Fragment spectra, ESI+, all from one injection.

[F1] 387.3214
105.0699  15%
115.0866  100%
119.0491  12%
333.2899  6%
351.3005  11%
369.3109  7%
[M+H]+ of C21H42N2O4; a weak lead is 3-hydroxyhexadecanoyl ornithine, CCCCCCCCCCCCCC(O)CC(=O)NC(CCCN)C(=O)O or something close to it. Likely class: Carboxylic acids and derivatives. Observed at 6.3 min.
Possible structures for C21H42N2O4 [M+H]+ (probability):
  3-hydroxyhexadecanoyl ornithine, CCCCCCCCCCCCCC(O)CC(=O)NC(CCCN)C(=O)O, p=61%
  other, p=39%
Assigned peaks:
  369.3109: C21H41N2O3+ loss of H2O
  351.3005: C21H39N2O2+ loss of 2 H2O
  333.2899: C21H37N2O+ loss of 3 H2O
  119.0491: C8H7O+
  115.0866: C5H11N2O+
  105.0699: C8H9+

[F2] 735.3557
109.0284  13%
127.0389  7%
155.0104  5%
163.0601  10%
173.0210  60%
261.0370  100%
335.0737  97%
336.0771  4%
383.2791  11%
[M+H]+ of C31H59O17P; a weak lead is LPIM1(16:0/0:0), CCCCCCCCCCCCCCCC(=O)OCC(O)COP(=O)(O)OC1C(O)C(O)C(O)C(O)C1OC1OC(CO)C(O)C(O)C1O or something close to it. Observed at 6.7 min.
Possible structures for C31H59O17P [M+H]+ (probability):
  LPIM1(16:0/0:0), CCCCCCCCCCCCCCCC(=O)OCC(O)COP(=O)(O)OC1C(O)C(O)C(O)C(O)C1OC1OC(CO)C(O)C(O)C1O, p=52%
  other, p=48%
Assigned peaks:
  383.2791: C22H39O5+
  335.0737: C9H20O11P+
  261.0370: C6H14O9P+
  173.0210: C3H10O6P+
  163.0601: C6H11O5+
  155.0104: C3H8O5P+
  127.0389: C6H7O3+
  109.0284: C6H5O2+

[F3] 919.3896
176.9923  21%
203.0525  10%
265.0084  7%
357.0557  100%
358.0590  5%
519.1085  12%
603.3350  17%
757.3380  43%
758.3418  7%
Ion formula probably C37H69NaO22P+. Likely class: Glycerophospholipids. Observed at 6.7 min.
Possible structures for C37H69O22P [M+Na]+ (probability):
  LPIM2(16:0/0:0), CCCCCCCCCCCCCCCC(=O)OCC(O)COP(=O)(O)OC1C(OC2OC(CO)C(O)C(O)C2O)C(O)C(O)C(O)C1OC1OC(CO)C(O)C(O)C1O, p=25%
  other, p=75%
Assigned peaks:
  757.3380: C31H59NaO17P+
  603.3350: C28H52NaO12+
  519.1085: C15H29NaO16P+
  265.0084: C6H11NaO8P+
  203.0525: C6H12NaO6+
  176.9923: C3H7NaO5P+

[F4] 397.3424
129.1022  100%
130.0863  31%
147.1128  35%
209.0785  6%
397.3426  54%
A weak lead: FA 17:1 amide of lysine, C23H44N2O3, [M+H]+. Observed at 6.8 min.
Assigned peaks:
  397.3426: precursor
  147.1128: C6H15N2O2+
  130.0863: C6H12NO2+
  129.1022: C6H13N2O+

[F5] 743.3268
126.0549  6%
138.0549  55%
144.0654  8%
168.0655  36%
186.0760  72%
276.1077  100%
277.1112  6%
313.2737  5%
Low-mass fragments fit 168.0655 C8H10NO3+, 144.0654 C6H10NO3+, 138.0549 C7H8NO2+, 126.0549 C6H8NO2+. No confident formula. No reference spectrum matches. Observed at 7.0 min.

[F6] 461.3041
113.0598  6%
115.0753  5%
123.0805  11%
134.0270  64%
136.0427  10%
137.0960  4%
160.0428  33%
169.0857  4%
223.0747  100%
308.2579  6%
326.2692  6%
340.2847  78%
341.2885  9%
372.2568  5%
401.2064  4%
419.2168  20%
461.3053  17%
Low-mass fragments fit 123.0805 C8H11O+, 115.0753 C6H11O2+, 113.0598 C6H9O2+. Ranked ion formulas (unconfirmed): C23H45N2O5S+ (score 0.19, explains 91%). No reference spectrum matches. Observed at 7.0 min.

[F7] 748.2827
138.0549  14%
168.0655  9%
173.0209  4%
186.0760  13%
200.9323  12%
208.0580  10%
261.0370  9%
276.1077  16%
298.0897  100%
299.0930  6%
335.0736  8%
Low-mass fragments fit 168.0655 C8H10NO3+, 138.0549 C7H8NO2+. No confident formula. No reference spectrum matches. Observed at 7.1 min.

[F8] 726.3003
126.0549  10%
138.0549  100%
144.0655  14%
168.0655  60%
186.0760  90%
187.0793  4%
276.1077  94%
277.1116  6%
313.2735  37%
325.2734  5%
Low-mass fragments fit 168.0655 C8H10NO3+, 144.0655 C6H10NO3+, 138.0549 C7H8NO2+, 126.0549 C6H8NO2+. No confident formula. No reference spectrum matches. Observed at 7.1 min.

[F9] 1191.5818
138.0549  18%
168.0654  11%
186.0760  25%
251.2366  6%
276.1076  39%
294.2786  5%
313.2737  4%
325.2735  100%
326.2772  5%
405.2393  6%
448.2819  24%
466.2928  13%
A weak lead: LPI 17:1, C26H49O12P, [2M+Na]+. Another ion of the same compound would help confirm this. Observed at 7.2 min.
Assigned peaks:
  448.2819: C26H40O6+•
  325.2735: C20H37O3+
  313.2737: C19H37O3+
  251.2366: C17H31O+

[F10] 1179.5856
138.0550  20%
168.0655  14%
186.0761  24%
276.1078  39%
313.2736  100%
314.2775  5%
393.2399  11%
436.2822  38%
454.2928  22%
Low-mass fragments fit 168.0655 C8H10NO3+, 138.0550 C7H8NO2+. No confident formula. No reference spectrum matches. Observed at 7.2 min.

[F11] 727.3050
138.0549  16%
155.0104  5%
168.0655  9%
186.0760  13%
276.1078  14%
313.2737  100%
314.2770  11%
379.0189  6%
Low-mass fragments fit 168.0655 C8H10NO3+, 138.0549 C7H8NO2+. No confident formula. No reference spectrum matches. Observed at 7.2 min.

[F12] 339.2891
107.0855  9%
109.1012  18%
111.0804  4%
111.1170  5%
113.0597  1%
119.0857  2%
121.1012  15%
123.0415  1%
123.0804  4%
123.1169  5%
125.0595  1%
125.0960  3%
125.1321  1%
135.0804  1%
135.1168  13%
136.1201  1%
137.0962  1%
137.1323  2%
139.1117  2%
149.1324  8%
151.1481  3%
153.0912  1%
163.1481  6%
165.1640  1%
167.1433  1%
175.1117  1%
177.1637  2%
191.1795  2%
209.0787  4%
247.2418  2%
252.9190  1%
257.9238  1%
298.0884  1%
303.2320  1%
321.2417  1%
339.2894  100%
A weak lead: MG 18:1, C21H40O4, [M+H-H2O]+. Observed at 7.2 min.
Assigned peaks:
  339.2894: precursor
  247.2418: C18H31+ loss of C3H8O3
  191.1795: C14H23+
  177.1637: C13H21+
  175.1117: C12H15O+
  167.1433: C11H19O+
  165.1640: C12H21+
  163.1481: C12H19+
  153.0912: C9H13O2+
  151.1481: C11H19+
  149.1324: C11H17+
  139.1117: C9H15O+
  137.1323: C10H17+
  137.0962: C9H13O+
  135.1168: C10H15+
  135.0804: C9H11O+
  125.1321: C9H17+
  125.0960: C8H13O+
  125.0595: C7H9O2+
  123.1169: C9H15+
  123.0804: C8H11O+
  121.1012: C9H13+
  119.0857: C9H11+
  113.0597: C6H9O2+
  111.1170: C8H15+
  111.0804: C7H11O+
  109.1012: C8H13+
  107.0855: C8H11+

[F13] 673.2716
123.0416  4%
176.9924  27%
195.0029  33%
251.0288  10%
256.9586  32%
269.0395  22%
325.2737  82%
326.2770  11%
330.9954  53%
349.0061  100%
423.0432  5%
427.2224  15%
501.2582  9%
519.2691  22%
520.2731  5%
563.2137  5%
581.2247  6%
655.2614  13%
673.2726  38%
Ion formula probably C26H52NaO14P2+. Observed at 7.3 min.
Assigned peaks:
  673.2726: precursor
  655.2614: C26H50NaO13P2+ loss of H2O
  581.2247: C23H44NaO11P2+ loss of C3H8O3
  519.2691: C23H45NaO9P+
  501.2582: C23H43NaO8P+
  427.2224: C20H37NaO6P+
  423.0432: C9H22NaO13P2+
  325.2737: C20H37O3+
  256.9586: C3H8NaO8P2+
  251.0288: C6H13NaO7P+
  195.0029: C3H9NaO6P+
  176.9924: C3H7NaO5P+
  123.0416: C5H8NaO2+

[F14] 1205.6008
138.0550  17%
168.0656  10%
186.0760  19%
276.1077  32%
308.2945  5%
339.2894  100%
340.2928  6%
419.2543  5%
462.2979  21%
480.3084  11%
Low-mass fragments fit 168.0656 C8H10NO3+, 138.0550 C7H8NO2+. No confident formula. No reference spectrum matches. Observed at 7.3 min.

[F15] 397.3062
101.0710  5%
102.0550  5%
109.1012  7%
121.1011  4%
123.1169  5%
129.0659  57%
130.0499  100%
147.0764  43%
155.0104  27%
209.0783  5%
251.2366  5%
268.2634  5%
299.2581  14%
Ion C22H41N2O4+, likely [M+H]+ of C22H40N2O4; structure open. Likely class: Carboxylic acids and derivatives. Observed at 7.5 min.
Assigned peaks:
  299.2581: C18H35O3+ loss of C4H6N2O
  268.2634: C17H34NO+
  251.2366: C17H31O+
  147.0764: C5H11N2O3+
  130.0499: C5H8NO3+
  129.0659: C5H9N2O2+
  123.1169: C9H15+
  121.1011: C9H13+
  109.1012: C8H13+
  102.0550: C4H8NO2+
  101.0710: C4H9N2O+

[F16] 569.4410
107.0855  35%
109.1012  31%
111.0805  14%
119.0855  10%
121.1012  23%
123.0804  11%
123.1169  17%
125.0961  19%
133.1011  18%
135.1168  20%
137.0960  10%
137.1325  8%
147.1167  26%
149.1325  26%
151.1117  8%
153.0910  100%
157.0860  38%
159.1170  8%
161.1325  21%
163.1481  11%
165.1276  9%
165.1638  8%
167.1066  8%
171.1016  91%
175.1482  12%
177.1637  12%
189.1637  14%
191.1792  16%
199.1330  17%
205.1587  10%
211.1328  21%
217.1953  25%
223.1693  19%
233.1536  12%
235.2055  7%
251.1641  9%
[M+H]+ of C33H60O7; a weak lead is CCCC(C)C=C(C)C(O)C(C)C=CCCC(O)C(C)C(O)C(C)C(O)C(C)C1OC(C(C)C(=O)O)CCC1C or something close to it. Observed at 8.9 min.
Possible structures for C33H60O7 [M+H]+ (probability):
  CCCC(C)C=C(C)C(O)C(C)C=CCCC(O)C(C)C(O)C(C)C(O)C(C)C1OC(C(C)C(=O)O)CCC1C, p=27%
  CCCCC=C(C)C(O)C(C)C=C(C)CCC(O)C(C)C(O)C(C)C(O)C(C)C1OC(C(C)C(=O)O)CCC1C, p=19%
  CCCC(O)C=C(C)C(C)C(C)C=CCCC(O)C(C)C(O)C(C)C(O)C(C)C1OC(C(C)C(=O)O)CCC1C, p=4%
  other, p=50%
Assigned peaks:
  251.1641: C15H23O3+
  235.2055: C16H27O+
  233.1536: C15H21O2+
  223.1693: C14H23O2+
  217.1953: C16H25+
  211.1328: C12H19O3+
  205.1587: C14H21O+
  199.1330: C11H19O3+
  191.1792: C14H23+
  189.1637: C14H21+
  177.1637: C13H21+
  175.1482: C13H19+
  171.1016: C9H15O3+
  167.1066: C10H15O2+
  165.1638: C12H21+
  165.1276: C11H17O+
  163.1481: C12H19+
  161.1325: C12H17+
  159.1170: C12H15+
  157.0860: C8H13O3+
  153.0910: C9H13O2+
  151.1117: C10H15O+
  149.1325: C11H17+
  147.1167: C11H15+
  137.1325: C10H17+
  137.0960: C9H13O+
  135.1168: C10H15+
  133.1011: C10H13+
  125.0961: C8H13O+
  123.1169: C9H15+
  123.0804: C8H11O+
  121.1012: C9H13+
  119.0855: C9H11+
  111.0805: C7H11O+
  109.1012: C8H13+
  107.0855: C8H11+

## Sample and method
Organism or sample type: Streptomyces sp.
MS platform: Q Exactive
This injection: material: culture extract; time: 14 days; method: C18 reversed phase, positive mode DDA, Q Exactive; medium: ISP-2 agar; extract: methanol
Study: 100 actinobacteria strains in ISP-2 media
